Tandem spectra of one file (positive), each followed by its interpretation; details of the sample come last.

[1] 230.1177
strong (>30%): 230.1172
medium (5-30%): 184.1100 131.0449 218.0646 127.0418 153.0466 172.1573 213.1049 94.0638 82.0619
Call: Tentative composition C14H16NO2+. Retention time: 3.7 min.

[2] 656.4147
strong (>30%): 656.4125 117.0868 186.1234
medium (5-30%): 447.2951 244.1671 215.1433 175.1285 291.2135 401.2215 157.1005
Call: No formula scored well. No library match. Retention time: 5.7 min.

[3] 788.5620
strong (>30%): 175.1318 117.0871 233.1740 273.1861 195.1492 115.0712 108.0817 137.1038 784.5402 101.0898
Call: Small ions: 108.0817 C7H10N+. No formula scored well. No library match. Retention time: 6.6 min.

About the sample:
Organism: Homo sapiens
Acquired on: maXis
Study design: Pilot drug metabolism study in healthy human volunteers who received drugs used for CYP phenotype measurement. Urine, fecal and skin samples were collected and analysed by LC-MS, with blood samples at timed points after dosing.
Material: skin
Clinical group: healthy
Data set: DrugMetabolism
Keywords: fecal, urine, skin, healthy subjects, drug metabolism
